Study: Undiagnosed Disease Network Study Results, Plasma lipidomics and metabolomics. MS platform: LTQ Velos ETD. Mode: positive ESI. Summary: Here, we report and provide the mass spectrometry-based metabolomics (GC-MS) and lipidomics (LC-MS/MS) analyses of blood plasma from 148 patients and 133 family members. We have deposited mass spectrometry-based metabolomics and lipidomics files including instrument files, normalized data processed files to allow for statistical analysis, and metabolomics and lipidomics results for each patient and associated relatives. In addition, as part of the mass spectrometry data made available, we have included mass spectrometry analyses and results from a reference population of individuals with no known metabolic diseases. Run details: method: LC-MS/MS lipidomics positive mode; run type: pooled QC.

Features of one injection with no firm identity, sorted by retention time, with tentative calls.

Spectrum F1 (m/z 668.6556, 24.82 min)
252.2693: 4 "C17H34N+"
264.2691: 36 "C18H34N+"
265.2532: 12 "C18H33O+"
282.2798: 54 "C18H36NO+"
283.2638: 51 "C18H35O2+"
300.2903: 55 "C18H38NO2+"
311.2951: 77 "C20H39O2+"
312.2985: 38
313.3016: 12
318.3008: 23 "C18H40NO3+"
368.3894: 16 "C24H50NO+"
632.6359: 21 "C42H82NO2+ (2 H2O lost)"
650.6459: 100 "C42H84NO3+ (H2O lost)"
651.6526: 5
-> Likely the lipid Cer 42:0;O3 (C42H85NO4, [M+H]+).

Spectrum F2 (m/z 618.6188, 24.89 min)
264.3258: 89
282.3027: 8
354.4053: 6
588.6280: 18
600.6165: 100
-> Composition C41H80NO2+; not identified further. This scan alone may not settle the call. Some main peaks are unassigned, so the spectrum may be mixed.

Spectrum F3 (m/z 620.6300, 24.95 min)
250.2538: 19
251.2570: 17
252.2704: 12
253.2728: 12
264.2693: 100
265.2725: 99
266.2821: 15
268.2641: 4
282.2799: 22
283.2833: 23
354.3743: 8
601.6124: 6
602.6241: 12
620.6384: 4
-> Likely inorganic or metal-containing ion. This scan alone may not settle the call.

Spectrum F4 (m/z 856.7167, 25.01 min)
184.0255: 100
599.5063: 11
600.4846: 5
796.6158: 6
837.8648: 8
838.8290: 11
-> Best ion formula, uncertain: C50H99NO7P+. This scan alone may not settle the call.

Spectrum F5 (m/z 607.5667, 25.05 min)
95.0855: 29 "C7H11+"
97.1011: 16 "C7H13+"
109.1013: 22 "C8H13+"
111.1169: 10 "C8H15+"
123.1170: 14 "C9H15+"
125.1327: 2 "C9H17+"
137.1328: 7 "C10H17+"
151.1484: 3 "C11H19+"
165.1642: 2 "C12H21+"
179.1796: 1 "C13H23+"
249.2583: 4 "C18H33+"
267.2687: 15 "C18H35O+"
607.5669: 100 "precursor"
-> Composition C39H75O4+; not identified further.

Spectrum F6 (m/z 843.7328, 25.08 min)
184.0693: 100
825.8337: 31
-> Best ion formula, uncertain: C49H100N2O6P+.

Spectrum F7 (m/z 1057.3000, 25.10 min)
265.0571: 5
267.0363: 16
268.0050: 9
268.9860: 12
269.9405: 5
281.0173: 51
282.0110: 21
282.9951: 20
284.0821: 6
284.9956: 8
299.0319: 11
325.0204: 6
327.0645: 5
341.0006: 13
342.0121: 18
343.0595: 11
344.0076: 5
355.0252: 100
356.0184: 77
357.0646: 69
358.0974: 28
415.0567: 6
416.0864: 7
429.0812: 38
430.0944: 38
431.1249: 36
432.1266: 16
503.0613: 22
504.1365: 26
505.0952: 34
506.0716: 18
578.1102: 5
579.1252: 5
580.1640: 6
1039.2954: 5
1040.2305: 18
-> Likely siloxane background ion. This scan alone may not settle the call.

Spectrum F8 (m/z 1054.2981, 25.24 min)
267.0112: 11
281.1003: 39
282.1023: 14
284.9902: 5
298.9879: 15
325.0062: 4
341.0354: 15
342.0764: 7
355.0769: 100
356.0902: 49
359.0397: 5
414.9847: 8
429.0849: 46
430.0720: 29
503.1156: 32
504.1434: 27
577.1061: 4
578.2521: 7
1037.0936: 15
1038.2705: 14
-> Likely siloxane background ion. This scan alone may not settle the call.

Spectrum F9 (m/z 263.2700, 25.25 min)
132.1385: 100 "C7H18NO+"
-> Best ion formula, uncertain: C14H35N2O2+.

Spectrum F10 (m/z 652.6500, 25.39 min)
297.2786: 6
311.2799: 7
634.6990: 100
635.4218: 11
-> Best ion formula, uncertain: C42H84NO3+. What was isolated is the M+2 isotope of that ion.

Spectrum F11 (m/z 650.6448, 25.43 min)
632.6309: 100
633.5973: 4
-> Best ion formula, uncertain: C42H84NO3+.

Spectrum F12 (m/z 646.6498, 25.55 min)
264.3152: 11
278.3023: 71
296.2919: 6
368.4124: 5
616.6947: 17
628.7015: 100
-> Composition C43H84NO2+; not identified further. This scan alone may not settle the call. Some main peaks are unassigned, so the spectrum may be mixed.

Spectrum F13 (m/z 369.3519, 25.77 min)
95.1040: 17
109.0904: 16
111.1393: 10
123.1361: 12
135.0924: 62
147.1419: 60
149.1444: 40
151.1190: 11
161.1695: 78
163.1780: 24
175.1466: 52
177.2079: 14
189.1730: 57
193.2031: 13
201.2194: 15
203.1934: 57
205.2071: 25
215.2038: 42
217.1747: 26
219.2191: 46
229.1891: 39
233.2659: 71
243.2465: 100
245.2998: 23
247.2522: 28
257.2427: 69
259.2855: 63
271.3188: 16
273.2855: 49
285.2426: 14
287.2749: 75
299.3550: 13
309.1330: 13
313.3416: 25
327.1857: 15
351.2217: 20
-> Best ion formula, uncertain: C27H45+. This scan alone may not settle the call. Some main peaks are unassigned, so the spectrum may be mixed.

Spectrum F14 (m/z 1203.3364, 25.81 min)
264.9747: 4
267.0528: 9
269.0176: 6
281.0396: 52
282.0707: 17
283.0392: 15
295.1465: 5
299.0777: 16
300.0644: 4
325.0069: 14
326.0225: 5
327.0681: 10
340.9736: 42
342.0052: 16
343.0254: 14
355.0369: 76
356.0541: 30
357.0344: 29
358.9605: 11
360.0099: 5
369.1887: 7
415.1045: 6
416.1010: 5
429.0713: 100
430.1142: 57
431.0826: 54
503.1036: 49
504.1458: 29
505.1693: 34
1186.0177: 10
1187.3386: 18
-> Likely siloxane background ion. This scan alone may not settle the call.

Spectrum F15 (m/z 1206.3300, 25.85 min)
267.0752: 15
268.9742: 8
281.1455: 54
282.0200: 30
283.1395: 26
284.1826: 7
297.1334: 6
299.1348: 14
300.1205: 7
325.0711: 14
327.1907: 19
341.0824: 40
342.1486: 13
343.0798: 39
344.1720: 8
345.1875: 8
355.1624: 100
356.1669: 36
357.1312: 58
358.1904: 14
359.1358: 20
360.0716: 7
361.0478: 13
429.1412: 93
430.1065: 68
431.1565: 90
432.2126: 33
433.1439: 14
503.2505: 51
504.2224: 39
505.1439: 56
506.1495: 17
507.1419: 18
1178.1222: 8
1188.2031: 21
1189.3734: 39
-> Likely siloxane background ion. This scan alone may not settle the call.
